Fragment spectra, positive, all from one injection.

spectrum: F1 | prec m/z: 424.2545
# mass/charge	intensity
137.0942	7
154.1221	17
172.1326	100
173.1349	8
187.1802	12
No annotation. RT = 2.3 min

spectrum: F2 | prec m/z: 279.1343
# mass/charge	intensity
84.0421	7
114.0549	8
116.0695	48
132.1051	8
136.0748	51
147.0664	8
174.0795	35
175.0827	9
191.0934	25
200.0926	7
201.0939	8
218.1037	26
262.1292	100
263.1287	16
Tentatively tyrosyl-proline, NC(Cc1ccc(O)cc1)C(=O)N1CCCC1C(=O)O or a related isomer (C14H18N2O4, [M+H]+). Likely class: Carboxylic acids and derivatives. A better scan would help confirm this. (p = 0.51). RT = 2.2 min.
Chance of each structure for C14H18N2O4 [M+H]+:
tyrosyl-proline, NC(Cc1ccc(O)cc1)C(=O)N1CCCC1C(=O)O 0.35
something else 0.65

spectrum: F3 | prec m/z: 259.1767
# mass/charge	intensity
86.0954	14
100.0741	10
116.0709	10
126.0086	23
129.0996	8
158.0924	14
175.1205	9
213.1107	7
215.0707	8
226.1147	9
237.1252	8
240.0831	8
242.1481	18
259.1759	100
Ion C11H23N4O3+, likely [M+H]+ of C11H22N4O3; structure open. A better scan would help confirm this. (p = 0.71). RT = 2.2 min

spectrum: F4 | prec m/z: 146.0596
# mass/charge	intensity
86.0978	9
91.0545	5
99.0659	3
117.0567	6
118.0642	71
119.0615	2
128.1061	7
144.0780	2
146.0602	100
Losses from the precursor: CO to 118.0642. Composition C9H8NO+; not identified further. A better scan would help confirm this. (p = 0.97). RT = 2.3 min

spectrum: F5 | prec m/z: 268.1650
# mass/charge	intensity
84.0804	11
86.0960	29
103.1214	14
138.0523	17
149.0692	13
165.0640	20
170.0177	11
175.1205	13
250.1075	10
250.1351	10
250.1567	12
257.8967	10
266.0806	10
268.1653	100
Ion formula probably C13H22N3O3+. RT = 2.2 min

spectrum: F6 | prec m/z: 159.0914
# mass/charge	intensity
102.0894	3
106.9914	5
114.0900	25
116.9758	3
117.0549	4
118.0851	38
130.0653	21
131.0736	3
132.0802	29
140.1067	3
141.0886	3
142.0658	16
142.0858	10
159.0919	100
Losses from the precursor: HCN to 132.0802. Composition C10H11N2+; not identified further. A better scan would help confirm this. RT = 2.2 min

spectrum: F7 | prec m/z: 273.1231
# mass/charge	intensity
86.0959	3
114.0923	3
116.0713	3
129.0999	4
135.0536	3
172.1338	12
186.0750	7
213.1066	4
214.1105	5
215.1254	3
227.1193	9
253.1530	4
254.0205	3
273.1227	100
Ion formula probably C15H17N2O3+. A better scan would help confirm this. RT = 2.3 min

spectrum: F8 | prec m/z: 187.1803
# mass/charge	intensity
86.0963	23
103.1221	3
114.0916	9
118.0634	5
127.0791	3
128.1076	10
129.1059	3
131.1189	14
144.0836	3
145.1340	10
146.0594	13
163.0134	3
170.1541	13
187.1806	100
Losses from the precursor: NH3 to 170.1541, C3H6 to 145.1340, C3H9N to 128.1076. Ion C10H23N2O+, likely [M+H]+ of C10H22N2O; structure open. RT = 2.2 min

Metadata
Sample origin: Homo sapiens
Acquired on: maXis impact HD
Extract: 90% ethanol-water
Method: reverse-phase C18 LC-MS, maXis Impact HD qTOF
Material: stool (fecal swab)
Study: American Gut Phase 1 - Metabolomics
Keywords: human, stool, fecal, metabolome
